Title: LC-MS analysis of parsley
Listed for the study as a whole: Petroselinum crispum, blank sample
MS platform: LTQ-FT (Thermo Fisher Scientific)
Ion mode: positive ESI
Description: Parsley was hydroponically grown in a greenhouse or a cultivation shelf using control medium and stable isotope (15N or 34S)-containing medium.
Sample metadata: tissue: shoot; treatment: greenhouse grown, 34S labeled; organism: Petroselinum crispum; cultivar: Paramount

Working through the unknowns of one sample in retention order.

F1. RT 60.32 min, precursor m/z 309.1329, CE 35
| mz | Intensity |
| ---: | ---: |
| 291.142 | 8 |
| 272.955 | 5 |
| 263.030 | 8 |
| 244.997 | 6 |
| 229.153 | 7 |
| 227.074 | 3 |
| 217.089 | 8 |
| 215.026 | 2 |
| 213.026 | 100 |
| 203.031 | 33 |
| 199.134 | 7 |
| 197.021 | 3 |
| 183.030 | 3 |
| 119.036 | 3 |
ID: The ion is C16H21O6+. This scan alone may not settle the call. Much of the strong signal is not assigned to this ion.

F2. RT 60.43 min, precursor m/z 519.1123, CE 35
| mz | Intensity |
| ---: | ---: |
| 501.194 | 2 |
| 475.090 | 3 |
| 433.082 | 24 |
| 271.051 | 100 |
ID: The ion is C24H23O13+. This scan alone may not settle the call. Much of the strong signal is not assigned to this ion.

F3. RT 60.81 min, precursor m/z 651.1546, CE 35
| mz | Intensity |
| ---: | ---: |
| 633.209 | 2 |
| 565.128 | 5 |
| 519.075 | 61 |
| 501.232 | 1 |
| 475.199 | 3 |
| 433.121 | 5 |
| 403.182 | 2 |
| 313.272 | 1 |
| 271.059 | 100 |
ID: Best ion formula, uncertain: C29H31O17+. Confidence 0.70.
Annotated peaks: 271.059: C15H11O5+ | 519.075: C23H19O14+

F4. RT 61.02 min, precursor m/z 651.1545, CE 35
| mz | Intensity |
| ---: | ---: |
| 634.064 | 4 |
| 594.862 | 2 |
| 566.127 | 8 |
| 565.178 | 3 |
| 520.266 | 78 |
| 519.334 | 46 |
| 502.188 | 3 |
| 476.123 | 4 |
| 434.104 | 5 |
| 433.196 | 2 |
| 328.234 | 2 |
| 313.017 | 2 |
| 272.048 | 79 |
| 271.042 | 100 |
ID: The ion is C29H31O17+. This scan alone may not settle the call.

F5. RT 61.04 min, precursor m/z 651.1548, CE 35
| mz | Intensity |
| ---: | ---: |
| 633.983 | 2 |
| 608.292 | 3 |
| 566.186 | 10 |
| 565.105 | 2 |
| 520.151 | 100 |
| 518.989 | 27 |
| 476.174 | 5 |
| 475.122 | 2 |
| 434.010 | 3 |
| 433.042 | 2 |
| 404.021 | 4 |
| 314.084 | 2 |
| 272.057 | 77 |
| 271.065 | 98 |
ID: The ion is C29H31O17+. This scan alone may not settle the call. Much of the strong signal is not assigned to this ion.

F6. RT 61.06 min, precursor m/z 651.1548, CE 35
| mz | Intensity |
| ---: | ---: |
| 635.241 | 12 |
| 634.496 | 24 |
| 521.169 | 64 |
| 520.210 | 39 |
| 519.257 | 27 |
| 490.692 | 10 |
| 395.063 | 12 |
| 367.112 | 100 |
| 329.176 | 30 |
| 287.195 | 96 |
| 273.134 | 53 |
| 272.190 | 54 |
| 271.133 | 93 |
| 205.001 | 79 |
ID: The ion is C29H31O17+. This scan alone may not settle the call. Much of the strong signal is not assigned to this ion.

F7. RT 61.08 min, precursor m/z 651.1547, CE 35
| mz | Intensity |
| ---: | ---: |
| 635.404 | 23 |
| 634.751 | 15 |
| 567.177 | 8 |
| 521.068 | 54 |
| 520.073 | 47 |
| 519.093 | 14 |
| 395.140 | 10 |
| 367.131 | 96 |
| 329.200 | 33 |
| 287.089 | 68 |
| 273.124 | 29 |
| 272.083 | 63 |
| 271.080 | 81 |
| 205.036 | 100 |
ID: The ion is C29H31O17+. This scan alone may not settle the call.

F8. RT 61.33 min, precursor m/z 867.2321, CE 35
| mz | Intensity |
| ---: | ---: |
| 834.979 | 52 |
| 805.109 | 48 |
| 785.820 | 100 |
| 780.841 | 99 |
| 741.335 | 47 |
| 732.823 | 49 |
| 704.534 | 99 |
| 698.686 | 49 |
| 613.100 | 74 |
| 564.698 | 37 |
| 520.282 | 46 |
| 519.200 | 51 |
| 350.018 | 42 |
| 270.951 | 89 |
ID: Best ion formula, uncertain: C40H44NaO20+. Much of the strong signal is not assigned to this ion.
